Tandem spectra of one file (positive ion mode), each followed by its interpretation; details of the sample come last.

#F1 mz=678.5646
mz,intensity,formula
678.5623,100,C41H76NO6+ precursor
85.0280,81,C4H5O2+
95.0849,19,C7H11+
676.5454,18,
207.1742,15,C14H23O+
144.1013,14,
109.1010,14,C8H13+
165.1634,14,C12H21+
81.0693,8,C6H9+
121.1006,6,C9H13+
123.1164,6,C9H15+
149.1321,4,C11H17+
97.1010,4,C7H13+
309.2056,4,C18H29O4+
-> Best ion formula, uncertain: C41H76NO6+. This spectrum alone may not be enough to confirm it. Confidence 0.56. Retention time: 21.1 min.

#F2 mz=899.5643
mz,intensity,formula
627.3144,100,C36H43N4O6+
432.2276,43,C26H30N3O3+
899.5624,17,C56H75N4O6+ precursor
609.3062,11,
-> Best ion formula, uncertain: C56H75N4O6+. Another ion of the same compound would help confirm this. Confidence 0.65. Retention time: 21.1 min.

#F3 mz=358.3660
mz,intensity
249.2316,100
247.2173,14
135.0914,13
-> Best ion formula, uncertain: C22H48NO2+. Some main peaks are unassigned, so the spectrum may be mixed. Retention time: 21.2 min.

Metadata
Species: Orbicella faveolata
Instrument: impact II
Study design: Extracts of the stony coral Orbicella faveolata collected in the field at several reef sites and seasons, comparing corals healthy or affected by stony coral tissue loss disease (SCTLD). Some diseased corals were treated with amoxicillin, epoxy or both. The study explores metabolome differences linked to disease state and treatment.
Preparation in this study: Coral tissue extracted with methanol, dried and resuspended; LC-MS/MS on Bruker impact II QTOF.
Setting: Looe
Material: coral tissue extract
Time: Fall
Health: healthy (SCTLD absent)
Project: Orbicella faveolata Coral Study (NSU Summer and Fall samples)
